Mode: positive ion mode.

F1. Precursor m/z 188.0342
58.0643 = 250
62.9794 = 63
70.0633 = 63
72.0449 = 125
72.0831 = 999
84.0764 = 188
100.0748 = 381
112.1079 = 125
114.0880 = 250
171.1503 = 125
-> Ion formula probably C5H11NNaO3S+. Another ion of the same compound would help confirm this. Much of the strong signal is not assigned to this ion. The spectrum may be mixed. RT = 6.0 min

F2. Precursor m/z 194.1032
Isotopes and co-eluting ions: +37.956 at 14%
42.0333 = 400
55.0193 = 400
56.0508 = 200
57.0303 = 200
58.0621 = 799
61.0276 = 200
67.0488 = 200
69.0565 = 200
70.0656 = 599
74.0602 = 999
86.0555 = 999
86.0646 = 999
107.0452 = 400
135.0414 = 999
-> Ion formula probably C7H16NO5+. A better scan would help confirm this. Much of the strong signal is not assigned to this ion. RT = 6.0 min

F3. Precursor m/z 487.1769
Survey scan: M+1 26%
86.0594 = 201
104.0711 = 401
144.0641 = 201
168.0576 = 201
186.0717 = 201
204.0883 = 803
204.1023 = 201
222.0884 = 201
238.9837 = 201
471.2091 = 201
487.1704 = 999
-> By mass alone: 104.0711 C4H10NO2+, 86.0594 C4H8NO+. RT = 6.0 min

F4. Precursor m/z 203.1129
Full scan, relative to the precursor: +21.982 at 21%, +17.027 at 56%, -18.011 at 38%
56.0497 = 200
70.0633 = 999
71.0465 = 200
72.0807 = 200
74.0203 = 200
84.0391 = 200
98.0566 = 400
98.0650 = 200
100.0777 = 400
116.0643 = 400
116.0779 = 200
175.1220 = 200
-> Ion formula probably C7H15N4O3+. Much of the strong signal is not assigned to this ion. RT = 6.0 min

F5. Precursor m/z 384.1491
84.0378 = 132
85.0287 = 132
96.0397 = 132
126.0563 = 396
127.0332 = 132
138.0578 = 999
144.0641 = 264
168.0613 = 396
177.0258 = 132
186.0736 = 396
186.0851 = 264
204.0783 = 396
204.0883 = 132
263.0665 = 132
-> Ion formula C14H26NO11+; adduct and structure open. RT = 6.0 min

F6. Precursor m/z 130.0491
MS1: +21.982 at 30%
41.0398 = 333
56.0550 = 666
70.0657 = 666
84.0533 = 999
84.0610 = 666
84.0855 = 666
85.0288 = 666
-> Ion formula probably C5H8NO3+. A better scan would help confirm this. Much of the strong signal is not assigned to this ion. RT = 6.0 min

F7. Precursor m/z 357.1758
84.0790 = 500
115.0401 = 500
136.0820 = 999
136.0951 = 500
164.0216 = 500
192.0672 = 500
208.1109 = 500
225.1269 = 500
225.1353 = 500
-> Ion formula probably C15H25N4O6+. Another ion of the same compound would help confirm this. RT = 6.1 min.
Fragment ions: m/z 225.1353 C10H17N4O2+; m/z 115.0401 C5H7O3+

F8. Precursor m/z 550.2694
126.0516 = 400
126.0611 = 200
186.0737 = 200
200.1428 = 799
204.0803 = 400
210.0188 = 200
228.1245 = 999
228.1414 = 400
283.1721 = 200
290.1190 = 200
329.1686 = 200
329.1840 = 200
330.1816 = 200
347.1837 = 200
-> Likely formula C22H39N5O11 ([M+H]+, ion C22H40N5O11+). A better scan would help confirm this. RT = 6.1 min.
Fragment ions: m/z 204.0803 C15H10N+; m/z 200.1428 C14H18N+

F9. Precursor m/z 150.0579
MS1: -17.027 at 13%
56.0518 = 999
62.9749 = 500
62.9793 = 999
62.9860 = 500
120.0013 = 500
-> Ion formula probably C5H12NO2S+. Much of the strong signal is not assigned to this ion. RT = 6.2 min

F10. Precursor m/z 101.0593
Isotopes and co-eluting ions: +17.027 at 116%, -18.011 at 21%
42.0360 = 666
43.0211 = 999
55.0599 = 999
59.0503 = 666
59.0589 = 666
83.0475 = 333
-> Ion formula probably C5H9O2+. Much of the strong signal is not assigned to this ion. RT = 6.2 min

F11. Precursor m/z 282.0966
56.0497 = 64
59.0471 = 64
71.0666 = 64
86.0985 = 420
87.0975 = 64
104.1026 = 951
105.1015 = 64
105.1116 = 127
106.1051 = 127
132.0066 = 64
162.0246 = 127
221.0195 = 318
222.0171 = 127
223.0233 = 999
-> Neutral losses: C3H9N to 223.0233. By mass alone: 105.1015 C4H13N2O+, 56.0497 C3H6N+. RT = 6.2 min

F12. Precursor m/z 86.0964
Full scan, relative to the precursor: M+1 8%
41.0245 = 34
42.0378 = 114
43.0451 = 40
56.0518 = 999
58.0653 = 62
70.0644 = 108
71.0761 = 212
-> Ion formula C5H12N+; adduct and structure open. May be an in-source fragment. Much of the strong signal is not assigned to this ion. RT = 6.2 min

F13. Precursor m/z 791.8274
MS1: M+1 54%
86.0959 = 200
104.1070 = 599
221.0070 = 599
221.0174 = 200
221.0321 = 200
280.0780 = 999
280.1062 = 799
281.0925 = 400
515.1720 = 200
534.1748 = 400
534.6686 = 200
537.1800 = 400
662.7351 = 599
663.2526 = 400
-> By mass alone: 104.1070 C5H14NO+, 86.0959 C5H12N+. Commonly read as 104.1070 (choline), 86.0959 (leucine or isoleucine immonium), though other structures fit. RT = 6.2 min

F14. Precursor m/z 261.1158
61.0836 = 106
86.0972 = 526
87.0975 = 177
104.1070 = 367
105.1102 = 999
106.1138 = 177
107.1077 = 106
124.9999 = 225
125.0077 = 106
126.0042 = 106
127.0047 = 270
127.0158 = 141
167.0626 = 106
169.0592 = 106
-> Not annotated. The spectrum may be mixed. RT = 6.2 min

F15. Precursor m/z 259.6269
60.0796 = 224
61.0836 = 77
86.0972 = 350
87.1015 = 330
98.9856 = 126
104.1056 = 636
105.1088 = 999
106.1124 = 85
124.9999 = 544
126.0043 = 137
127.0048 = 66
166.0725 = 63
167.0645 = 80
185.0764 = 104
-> Unknown. RT = 6.2 min

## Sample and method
Species: Homo sapiens
MS platform: ABI Sciex 6600 TripleTOF
Sample: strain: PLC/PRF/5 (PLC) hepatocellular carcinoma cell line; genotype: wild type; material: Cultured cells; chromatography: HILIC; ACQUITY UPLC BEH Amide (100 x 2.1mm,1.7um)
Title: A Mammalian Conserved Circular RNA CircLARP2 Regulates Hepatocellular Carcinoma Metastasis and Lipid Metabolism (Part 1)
